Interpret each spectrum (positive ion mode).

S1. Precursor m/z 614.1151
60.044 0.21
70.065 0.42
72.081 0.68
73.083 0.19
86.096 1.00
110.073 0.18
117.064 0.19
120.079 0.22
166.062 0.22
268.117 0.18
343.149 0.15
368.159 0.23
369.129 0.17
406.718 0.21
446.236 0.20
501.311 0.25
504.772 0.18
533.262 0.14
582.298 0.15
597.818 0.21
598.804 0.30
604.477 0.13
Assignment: By mass alone: 86.096 C5H12N+, 72.081 C4H10N+, 70.065 C4H8N+, 60.044 C2H6NO+.

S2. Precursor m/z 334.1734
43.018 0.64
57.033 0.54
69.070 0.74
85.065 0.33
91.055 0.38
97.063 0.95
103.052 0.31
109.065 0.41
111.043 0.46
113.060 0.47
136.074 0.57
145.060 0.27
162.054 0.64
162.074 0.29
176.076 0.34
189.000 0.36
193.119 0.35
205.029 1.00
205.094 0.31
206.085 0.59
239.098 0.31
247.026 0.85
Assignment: By mass alone: 145.060 C5H9N2O3+, 113.060 C6H9O2+, 109.065 C7H9O+, 85.065 C5H9O+, 69.070 C5H9+, 57.033 C3H5O+, 43.018 C2H3O+.

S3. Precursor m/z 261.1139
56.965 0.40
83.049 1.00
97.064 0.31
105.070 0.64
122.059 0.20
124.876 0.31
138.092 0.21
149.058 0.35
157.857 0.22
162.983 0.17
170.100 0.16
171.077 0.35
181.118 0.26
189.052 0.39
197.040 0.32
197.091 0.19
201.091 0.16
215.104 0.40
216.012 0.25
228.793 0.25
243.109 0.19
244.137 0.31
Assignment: By mass alone: 105.070 C8H9+, 83.049 C5H7O+.

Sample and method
Organism or sample type: Homo sapiens
MS platform: 6545 Q-TOF LC/MS
Data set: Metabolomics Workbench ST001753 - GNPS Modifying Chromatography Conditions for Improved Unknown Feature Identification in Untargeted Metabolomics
